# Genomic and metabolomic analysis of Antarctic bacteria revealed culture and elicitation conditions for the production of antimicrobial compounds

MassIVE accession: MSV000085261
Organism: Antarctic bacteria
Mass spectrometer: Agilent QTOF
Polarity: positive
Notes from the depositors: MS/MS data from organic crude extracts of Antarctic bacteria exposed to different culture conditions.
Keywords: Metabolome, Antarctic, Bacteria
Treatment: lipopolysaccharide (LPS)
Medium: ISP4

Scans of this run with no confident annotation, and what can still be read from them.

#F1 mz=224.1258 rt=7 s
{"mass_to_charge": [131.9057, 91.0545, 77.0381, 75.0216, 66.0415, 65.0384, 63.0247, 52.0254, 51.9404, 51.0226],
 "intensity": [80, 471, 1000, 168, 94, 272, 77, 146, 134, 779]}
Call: Best ion formula, uncertain: C12H18NO3+. A better scan would help confirm this.
Peak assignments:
  91.0545 C7H7+ (C5H11NO3 lost)
  77.0381 C6H5+ (C6H13NO3 lost)
  65.0384 C5H5+ (C7H13NO3 lost)
  51.0226 C4H3+ (C8H15NO3 lost)

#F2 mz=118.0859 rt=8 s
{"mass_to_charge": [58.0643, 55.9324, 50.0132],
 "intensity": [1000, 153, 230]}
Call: Best ion formula, uncertain: C5H12NO2+.
Peak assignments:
  58.0643 C3H8N+ (C2H4O2 lost)

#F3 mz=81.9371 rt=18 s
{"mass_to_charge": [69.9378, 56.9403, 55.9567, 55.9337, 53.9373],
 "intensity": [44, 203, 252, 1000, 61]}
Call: Likely inorganic or metal-containing ion.

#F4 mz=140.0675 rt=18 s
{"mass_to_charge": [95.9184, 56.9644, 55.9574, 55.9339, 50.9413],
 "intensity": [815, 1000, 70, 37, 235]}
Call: Ion formula C5H11NNaO2+; adduct and structure open. This ion alone may not settle the call. Some main peaks are unassigned, so the spectrum may be mixed.

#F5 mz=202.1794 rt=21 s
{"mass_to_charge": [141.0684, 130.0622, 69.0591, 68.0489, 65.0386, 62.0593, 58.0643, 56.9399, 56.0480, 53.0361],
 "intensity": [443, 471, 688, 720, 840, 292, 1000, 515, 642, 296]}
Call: C11H24NO2+; most likely C11H23NO2 as [M+H]+. No structure assigned.
Peak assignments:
  68.0489 C4H6N+ (C7H18O2 lost)
  65.0386 C5H5+ (C6H19NO2 lost)
  62.0593 C2H8NO+ (C9H16O lost)
  58.0643 C3H8N+ (C8H16O2 lost)
  56.0480 C3H6N+ (C8H18O2 lost)

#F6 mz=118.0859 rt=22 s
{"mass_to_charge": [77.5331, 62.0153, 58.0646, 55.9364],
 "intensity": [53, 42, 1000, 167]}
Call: Ion formula C5H12NO2+; adduct and structure open.
Peak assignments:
  58.0646 C3H8N+ (C2H4O2 lost)

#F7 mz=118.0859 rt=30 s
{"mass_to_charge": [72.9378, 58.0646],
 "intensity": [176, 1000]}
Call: Ion formula C5H12NO2+; adduct and structure open.
Peak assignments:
  58.0646 C3H8N+ (C2H4O2 lost)

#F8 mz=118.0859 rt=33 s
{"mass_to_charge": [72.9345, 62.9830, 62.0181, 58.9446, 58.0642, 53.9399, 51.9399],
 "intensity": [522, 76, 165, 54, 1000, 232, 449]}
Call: Ion formula C5H12NO2+; adduct and structure open. Some main peaks are unassigned, so the spectrum may be mixed.

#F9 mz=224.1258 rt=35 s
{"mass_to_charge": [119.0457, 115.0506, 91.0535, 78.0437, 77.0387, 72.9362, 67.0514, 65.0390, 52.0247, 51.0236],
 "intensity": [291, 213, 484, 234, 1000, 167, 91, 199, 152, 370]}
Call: Ion formula C12H18NO3+; adduct and structure open. A better scan would help confirm this.
Peak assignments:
  91.0535 C7H7+ (C5H11NO3 lost)
  77.0387 C6H5+ (C6H13NO3 lost)
  65.0390 C5H5+ (C7H13NO3 lost)
  51.0236 C4H3+ (C8H15NO3 lost)

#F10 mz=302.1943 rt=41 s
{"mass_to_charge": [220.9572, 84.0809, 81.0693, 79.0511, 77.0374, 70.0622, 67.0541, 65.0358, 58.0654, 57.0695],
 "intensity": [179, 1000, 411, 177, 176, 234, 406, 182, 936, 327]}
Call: C15H28NO5+; most likely C15H27NO5 as [M+H]+. No structure assigned.
Structure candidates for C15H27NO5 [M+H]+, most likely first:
  CC1(C)CC(OC(=O)CCC(=O)O)CC(C)(C)N1CCO: 11%
  CC1(C)CC(O)CC(C)(C)N1CCOC(=O)CCC(=O)O: 4%
  not listed: 85%
Peak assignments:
  84.0809 C5H10N+
  81.0693 C6H9+
  77.0374 C6H5+
  67.0541 C5H7+
  58.0654 C3H8N+
  57.0695 C4H9+

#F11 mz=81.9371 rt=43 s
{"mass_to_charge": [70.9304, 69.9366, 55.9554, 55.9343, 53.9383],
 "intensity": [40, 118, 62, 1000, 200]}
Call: Likely inorganic or metal-containing ion.

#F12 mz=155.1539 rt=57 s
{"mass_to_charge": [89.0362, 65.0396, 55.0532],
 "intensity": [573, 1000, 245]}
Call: Best ion formula, uncertain: C9H19N2+.
Structure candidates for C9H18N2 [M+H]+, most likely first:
  2-[5-(aziridin-2-yl)pentyl]aziridine, C(CCC1CN1)CCC1CN1: 34%
  CC=C(C)C=NN(CC)CC: 7%
  not listed: 59%
Peak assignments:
  65.0396 C5H5+ (C4H14N2 lost)
  55.0532 C4H7+ (C5H12N2 lost)

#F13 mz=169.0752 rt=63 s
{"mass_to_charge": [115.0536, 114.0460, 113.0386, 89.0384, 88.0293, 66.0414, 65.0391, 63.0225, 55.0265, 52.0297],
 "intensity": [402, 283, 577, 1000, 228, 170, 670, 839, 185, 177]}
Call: [M+H]+ of C11H8N2; best candidate, uncertain: Norharman, c1ccc2c(c1)[nH]c1cnccc12.
Structure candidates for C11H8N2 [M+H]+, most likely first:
  Norharman, c1ccc2c(c1)[nH]c1cnccc12: 52%
  C1=Cc2c[nH]c3cccc(c23)C=N1: 4%
  not listed: 44%
Peak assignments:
  115.0536 C9H7+ (C2H2N2 lost)
  113.0386 C9H5+ (C2H4N2 lost)
  89.0384 C7H5+ (C4H4N2 lost)
  65.0391 C5H5+ (C6H4N2 lost)
  63.0225 C5H3+ (C6H6N2 lost)

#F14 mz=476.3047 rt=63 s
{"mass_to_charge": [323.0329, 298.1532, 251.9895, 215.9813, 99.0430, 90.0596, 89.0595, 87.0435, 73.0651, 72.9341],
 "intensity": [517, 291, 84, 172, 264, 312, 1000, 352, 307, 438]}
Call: [M+NH4]+ of C20H42O11, probably decaethylene glycol, OCCOCCOCCOCCOCCOCCOCCOCCOCCOCCO.
Structure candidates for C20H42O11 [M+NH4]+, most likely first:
  decaethylene glycol, OCCOCCOCCOCCOCCOCCOCCOCCOCCOCCO: 82%
  not listed: 18%
Peak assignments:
  99.0430 C5H7O2+
  89.0595 C4H9O2+ (piece *CCOCCO)
  87.0435 C4H7O2+
  73.0651 C4H9O+

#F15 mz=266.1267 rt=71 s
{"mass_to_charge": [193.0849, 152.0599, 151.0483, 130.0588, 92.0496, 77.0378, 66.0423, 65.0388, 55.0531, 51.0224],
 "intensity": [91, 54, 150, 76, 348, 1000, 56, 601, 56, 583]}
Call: C16H16N3O+; most likely C16H15N3O as [M+H]+. No structure assigned.
Peak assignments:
  92.0496 C6H6N+ (C10H10N2O lost)
  77.0378 C6H5+ (C10H11N3O lost)
  65.0388 C5H5+
  55.0531 C4H7+
  51.0224 C4H3+

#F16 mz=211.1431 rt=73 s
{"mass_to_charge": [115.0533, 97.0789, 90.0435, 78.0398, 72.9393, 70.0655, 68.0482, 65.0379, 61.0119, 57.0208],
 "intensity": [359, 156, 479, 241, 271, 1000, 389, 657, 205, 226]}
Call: C11H19N2O2+; most likely C11H18N2O2 as [M+H]+. No structure assigned.
Structure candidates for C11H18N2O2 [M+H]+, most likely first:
  Cyclo(proline-leucine), CC(C)CC1NC(=O)C2CCCN2C1=O: 13%
  not listed: 87%
Peak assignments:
  115.0533 C9H7+ (C2H12N2O2 lost)
  70.0655 C4H8N+ (C7H11NO2 lost)
  68.0482 C4H6N+ (C7H13NO2 lost)
  65.0379 C5H5+ (C6H14N2O2 lost)

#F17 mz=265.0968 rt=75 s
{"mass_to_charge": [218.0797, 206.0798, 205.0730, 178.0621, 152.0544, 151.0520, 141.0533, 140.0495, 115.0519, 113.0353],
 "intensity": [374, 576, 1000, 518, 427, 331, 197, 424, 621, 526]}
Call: Ion formula C16H13N2O2+; adduct and structure open. A better scan would help confirm this. Some main peaks are unassigned, so the spectrum may be mixed.

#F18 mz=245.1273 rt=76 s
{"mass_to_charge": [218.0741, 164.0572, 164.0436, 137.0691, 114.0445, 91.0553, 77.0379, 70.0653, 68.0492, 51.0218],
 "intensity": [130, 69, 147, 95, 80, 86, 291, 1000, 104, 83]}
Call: C14H17N2O2+; most likely C14H16N2O2 as [M+H]+. No structure assigned.
Peak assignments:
  137.0691 C7H9N2O+ (C7H8O lost)
  91.0553 C7H7+ (C7H10N2O2 lost)
  77.0379 C6H5+ (C8H12N2O2 lost)
  70.0653 C4H8N+ (C10H9NO2 lost)
  68.0492 C4H6N+ (C10H11NO2 lost)
  51.0218 C4H3+ (C10H14N2O2 lost)

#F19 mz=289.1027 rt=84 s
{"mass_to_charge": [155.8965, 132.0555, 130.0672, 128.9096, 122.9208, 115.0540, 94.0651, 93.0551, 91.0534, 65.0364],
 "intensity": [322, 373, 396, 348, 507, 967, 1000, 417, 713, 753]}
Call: Small ions: 115.0540 C9H7+, 94.0651 C6H8N+.

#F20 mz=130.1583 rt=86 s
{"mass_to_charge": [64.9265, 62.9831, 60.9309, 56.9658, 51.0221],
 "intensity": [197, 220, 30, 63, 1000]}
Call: Ion formula C8H20N+; adduct and structure open.

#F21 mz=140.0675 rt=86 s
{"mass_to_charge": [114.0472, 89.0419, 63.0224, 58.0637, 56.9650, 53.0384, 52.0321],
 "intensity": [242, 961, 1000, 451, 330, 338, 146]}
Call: C5H11NNaO2+; most likely C5H11NO2 as [M+Na]+. No structure assigned. This ion alone may not settle the call.
Peak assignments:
  63.0224 C5H3+ (H8NNaO2 lost)
  58.0637 C3H8N+ (C2H3NaO2 lost)
  53.0384 C4H5+ (CH6NNaO2 lost)

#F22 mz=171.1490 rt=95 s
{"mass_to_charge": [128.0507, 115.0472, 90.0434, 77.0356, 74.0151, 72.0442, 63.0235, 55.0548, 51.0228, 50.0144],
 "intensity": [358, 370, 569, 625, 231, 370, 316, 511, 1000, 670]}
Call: C9H19N2O+; most likely C9H18N2O as [M+H]+. No structure assigned.
Peak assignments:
  72.0442 C3H6NO+ (C6H13N lost)
  63.0235 C5H3+ (C4H16N2O lost)
  55.0548 C4H7+ (C5H12N2O lost)
  51.0228 C4H3+ (C5H16N2O lost)

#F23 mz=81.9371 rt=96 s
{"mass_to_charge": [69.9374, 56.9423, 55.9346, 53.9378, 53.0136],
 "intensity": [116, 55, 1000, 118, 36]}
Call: Likely inorganic or metal-containing ion.

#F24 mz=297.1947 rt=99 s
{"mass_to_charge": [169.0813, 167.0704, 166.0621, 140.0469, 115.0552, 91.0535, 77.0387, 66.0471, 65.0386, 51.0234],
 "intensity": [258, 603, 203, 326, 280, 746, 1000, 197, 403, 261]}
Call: C19H25N2O+; most likely C19H24N2O as [M+H]+. No structure assigned.
Peak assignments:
  115.0552 C9H7+ (C10H18N2O lost)
  91.0535 C7H7+
  77.0387 C6H5+
  65.0386 C5H5+
  51.0234 C4H3+

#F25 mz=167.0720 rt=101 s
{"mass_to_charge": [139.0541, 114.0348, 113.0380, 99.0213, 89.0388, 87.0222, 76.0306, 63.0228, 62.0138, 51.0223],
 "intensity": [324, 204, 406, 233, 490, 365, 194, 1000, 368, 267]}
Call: Small ions: 89.0388 C7H5+. Tentative formulas, best first: C7H8FN4+, score 0.13.

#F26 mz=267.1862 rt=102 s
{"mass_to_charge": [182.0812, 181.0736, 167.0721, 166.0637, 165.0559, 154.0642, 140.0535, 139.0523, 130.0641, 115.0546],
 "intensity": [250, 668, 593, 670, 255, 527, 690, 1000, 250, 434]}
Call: Probably not a sample metabolite as such: calcium adduct ion, CaC14H29NO+.

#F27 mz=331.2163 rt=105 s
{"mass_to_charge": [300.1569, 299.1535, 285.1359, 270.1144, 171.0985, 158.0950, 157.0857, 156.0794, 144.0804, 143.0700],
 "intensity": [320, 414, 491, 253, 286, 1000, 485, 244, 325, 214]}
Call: Best ion formula, uncertain: C23H27N2+. A better scan would help confirm this. Some main peaks are unassigned, so the spectrum may be mixed.

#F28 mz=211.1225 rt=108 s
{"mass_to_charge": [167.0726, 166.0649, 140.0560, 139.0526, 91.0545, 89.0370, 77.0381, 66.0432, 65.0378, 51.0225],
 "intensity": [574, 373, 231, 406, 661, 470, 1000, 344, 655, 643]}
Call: C14H15N2+; most likely C14H14N2 as [M+H]+. No structure assigned.
Structure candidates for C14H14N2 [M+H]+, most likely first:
  N,N-diphenylaziridin-1-amine, c1ccc(N(c2ccccc2)N2CC2)cc1: 7%
  2-ethenyl-1,1-diphenylhydrazine, C=CNN(c1ccccc1)c1ccccc1: 5%
  not listed: 88%
Peak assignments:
  166.0649 C12H8N+ (C2H7N lost)
  139.0526 C11H7+ (C3H8N2 lost)
  91.0545 C7H7+ (C7H8N2 lost)
  89.0370 C7H5+ (C7H10N2 lost)
  77.0381 C6H5+ (C8H10N2 lost)
  65.0378 C5H5+ (C9H10N2 lost)
  51.0225 C4H3+ (C10H12N2 lost)

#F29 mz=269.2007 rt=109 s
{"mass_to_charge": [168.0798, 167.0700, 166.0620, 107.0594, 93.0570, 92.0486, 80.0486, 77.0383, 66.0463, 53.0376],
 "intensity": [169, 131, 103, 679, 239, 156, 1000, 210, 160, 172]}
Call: [M+H]+ of C18H24N2, probably 6PPD, CC(C)CC(C)Nc1ccc(Nc2ccccc2)cc1. Class: Organonitrogen compounds.
Structure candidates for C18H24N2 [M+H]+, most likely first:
  6PPD, CC(C)CC(C)Nc1ccc(Nc2ccccc2)cc1: 87%
  4-N-hexan-2-yl-1-N-phenylbenzene-1,4-diamine, CCCCC(C)Nc1ccc(Nc2ccccc2)cc1: 4%
  not listed: 9%
Peak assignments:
  168.0798 C12H10N+ (C6H15N lost)
  107.0594 C6H7N2+ (C12H18 lost)
  92.0486 C6H6N+ (C12H19N lost)
  80.0486 C5H6N+ (C13H19N lost)
  77.0383 C6H5+ phenyl
  53.0376 C4H5+

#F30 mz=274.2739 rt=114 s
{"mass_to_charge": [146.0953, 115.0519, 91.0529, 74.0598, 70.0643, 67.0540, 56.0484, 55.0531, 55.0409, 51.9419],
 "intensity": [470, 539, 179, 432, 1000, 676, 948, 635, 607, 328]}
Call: C16H36NO2+; most likely C16H35NO2 as [M+H]+. No structure assigned. A better scan would help confirm this.
Structure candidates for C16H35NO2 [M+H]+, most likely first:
  Lauryldiethanolamine, CCCCCCCCCCCCN(CCO)CCO: 45%
  not listed: 55%
Peak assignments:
  74.0598 C3H8NO+
  70.0643 C4H8N+
  67.0540 C5H7+
  56.0484 C3H6N+
  55.0531 C4H7+

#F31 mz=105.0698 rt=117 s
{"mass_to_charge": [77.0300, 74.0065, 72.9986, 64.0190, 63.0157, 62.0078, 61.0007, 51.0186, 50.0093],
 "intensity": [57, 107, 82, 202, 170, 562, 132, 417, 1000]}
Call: Ion formula C8H9+; adduct and structure open. Some main peaks are unassigned, so the spectrum may be mixed.

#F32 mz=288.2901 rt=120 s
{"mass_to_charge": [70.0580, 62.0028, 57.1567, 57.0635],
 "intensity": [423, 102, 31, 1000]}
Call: Best ion formula, uncertain: C17H38NO2+. Some main peaks are unassigned, so the spectrum may be mixed.

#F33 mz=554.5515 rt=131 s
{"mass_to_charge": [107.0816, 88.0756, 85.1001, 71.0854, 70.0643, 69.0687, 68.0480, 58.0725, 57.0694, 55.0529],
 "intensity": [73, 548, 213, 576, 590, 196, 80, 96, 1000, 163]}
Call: Best ion formula, uncertain: C35H72NO3+.
Peak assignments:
  85.1001 C6H13+
  71.0854 C5H11+
  69.0687 C5H9+
  57.0694 C4H9+
  55.0529 C4H7+

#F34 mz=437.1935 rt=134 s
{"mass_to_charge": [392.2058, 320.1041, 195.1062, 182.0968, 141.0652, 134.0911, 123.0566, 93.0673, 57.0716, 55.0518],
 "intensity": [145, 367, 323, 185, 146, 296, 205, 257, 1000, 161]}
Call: Best ion formula, uncertain: C24H30NaO6+. A better scan would help confirm this. Some main peaks are unassigned, so the spectrum may be mixed.
